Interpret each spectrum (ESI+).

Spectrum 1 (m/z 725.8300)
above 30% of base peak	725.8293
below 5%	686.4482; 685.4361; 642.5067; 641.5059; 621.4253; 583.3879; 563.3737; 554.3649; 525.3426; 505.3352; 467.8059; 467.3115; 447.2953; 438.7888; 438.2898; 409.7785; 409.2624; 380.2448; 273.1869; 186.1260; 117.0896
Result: Formula: undetermined. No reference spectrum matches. RT = 11.1 min

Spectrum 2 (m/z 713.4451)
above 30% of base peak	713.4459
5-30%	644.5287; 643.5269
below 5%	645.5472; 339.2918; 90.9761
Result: Tentative composition C36H66NaO12+. Another ion of the same compound would help confirm this. RT = 11.7 min

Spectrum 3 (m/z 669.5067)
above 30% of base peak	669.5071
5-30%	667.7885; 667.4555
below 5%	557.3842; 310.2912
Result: Reads as inorganic or metal-containing ion. This scan alone may not settle the call. Estimated probability 0.74. RT = 10.6 min

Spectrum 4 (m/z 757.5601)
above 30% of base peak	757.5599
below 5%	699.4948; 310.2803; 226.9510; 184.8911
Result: Tentative composition C44H78NaO8+. Another ion of the same compound would help confirm this. RT = 10.5 min

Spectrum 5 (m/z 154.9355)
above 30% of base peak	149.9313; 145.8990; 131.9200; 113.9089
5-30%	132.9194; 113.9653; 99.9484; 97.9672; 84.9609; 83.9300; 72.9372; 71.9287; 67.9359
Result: Reads as inorganic or metal-containing ion. Estimated probability 0.80. RT = 12.4 min

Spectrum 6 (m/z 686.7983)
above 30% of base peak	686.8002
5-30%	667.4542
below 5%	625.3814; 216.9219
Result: Reads as inorganic or metal-containing ion. This scan alone may not settle the call. Estimated probability 0.76. RT = 10.6 min

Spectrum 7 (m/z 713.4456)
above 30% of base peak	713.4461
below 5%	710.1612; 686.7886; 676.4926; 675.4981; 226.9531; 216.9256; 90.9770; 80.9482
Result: Tentative composition C37H62N4NaO8+. This scan alone may not settle the call. RT = 10.8 min

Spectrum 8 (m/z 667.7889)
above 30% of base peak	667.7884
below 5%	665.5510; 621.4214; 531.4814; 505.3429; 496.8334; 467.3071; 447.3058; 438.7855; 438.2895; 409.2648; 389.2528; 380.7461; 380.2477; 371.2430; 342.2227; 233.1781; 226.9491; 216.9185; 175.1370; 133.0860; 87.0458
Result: Reads as inorganic or metal-containing ion. This scan alone may not settle the call. Estimated probability 0.76. RT = 10.5 min

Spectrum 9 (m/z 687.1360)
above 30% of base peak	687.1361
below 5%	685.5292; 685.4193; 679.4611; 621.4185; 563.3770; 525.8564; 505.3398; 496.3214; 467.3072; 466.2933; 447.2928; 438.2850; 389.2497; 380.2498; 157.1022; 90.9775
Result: Reads as inorganic or metal-containing ion. This scan alone may not settle the call. Estimated probability 0.78. RT = 10.6 min

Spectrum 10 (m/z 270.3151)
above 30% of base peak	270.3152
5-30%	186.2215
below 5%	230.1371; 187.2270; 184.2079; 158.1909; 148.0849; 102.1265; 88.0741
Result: Composition C18H40N+; not identified further. Class: Organonitrogen compounds. This scan alone may not settle the call. Estimated probability 0.98. RT = 12.2 min.
Fragment ions: 102.1265 = C6H16N+; 186.2215 = C12H28N+; 270.3152 = C18H40N+ (precursor)

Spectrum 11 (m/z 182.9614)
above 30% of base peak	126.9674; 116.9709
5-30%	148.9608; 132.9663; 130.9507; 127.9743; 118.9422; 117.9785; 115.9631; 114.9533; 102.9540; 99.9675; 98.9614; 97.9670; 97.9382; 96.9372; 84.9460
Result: Reads as inorganic or metal-containing ion. Estimated probability 0.80. RT = 12.2 min

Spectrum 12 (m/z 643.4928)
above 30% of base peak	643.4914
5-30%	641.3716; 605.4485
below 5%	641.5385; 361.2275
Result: Tentative composition C38H68NaO6+. This scan alone may not settle the call. RT = 10.6 min

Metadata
Sample origin: Homo sapiens
Acquired on: maXis
Preparation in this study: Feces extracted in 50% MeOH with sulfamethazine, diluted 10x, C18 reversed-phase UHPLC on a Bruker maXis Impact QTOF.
Method: C18 RP-UHPLC, Bruker maXis Impact
Treatment: with buffer
Extract: 50% methanol
Clinical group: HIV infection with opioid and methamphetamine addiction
Material: feces
Data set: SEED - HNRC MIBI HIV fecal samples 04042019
